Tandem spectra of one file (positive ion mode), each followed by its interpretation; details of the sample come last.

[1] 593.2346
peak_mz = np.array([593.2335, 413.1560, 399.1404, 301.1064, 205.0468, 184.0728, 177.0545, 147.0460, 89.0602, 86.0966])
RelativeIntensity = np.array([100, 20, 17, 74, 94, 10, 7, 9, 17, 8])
annotation = ["C31H38NaO10+ (precursor)", "C21H26NaO7+ (C10H12O3 lost)", "C20H24NaO7+ (C11H14O3 lost)", "C17H17O5+", "C9H10NaO4+", "C9H12O4+•", "C10H9O3+", "", "C4H9O2+", ""]
Annotation: Ion formula probably C31H38NaO10+. Elutes at 12.5 min.
Candidates for C31H38O10 [M+Na]+, with the chance of each: 8-Acetoxyroridin H, CC(=O)OC1CC23COC(=O)C=C(C)CC4OC(C)C(C=CC=CC(=O)OC5CC(OC2C=C1C)C1(CO1)C53C)O4: 0.13; none of these: 0.87

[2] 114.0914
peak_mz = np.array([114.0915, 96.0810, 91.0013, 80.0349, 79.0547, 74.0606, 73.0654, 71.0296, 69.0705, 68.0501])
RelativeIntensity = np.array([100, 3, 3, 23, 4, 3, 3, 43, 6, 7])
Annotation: Ion formula probably C6H12NO+. This spectrum alone may not be enough to confirm it. Elutes at 12.5 min.

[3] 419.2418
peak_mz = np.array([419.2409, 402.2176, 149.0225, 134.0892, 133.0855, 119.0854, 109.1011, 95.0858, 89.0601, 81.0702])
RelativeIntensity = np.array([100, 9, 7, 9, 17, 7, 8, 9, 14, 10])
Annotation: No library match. Formula: undetermined. Small ions: 133.0855 C6H13O3+, 119.0854 C9H11+, 109.1011 C8H13+, 95.0858 C7H11+, 89.0601 C4H9O2+, 81.0702 C6H9+. Possible markers: 133.0855 (polyethylene glycol unit), 89.0601 (polyethylene glycol unit). Elutes at 12.5 min.

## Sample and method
Organism: Mus musculus
This injection: treatment: high-fat diet
Project: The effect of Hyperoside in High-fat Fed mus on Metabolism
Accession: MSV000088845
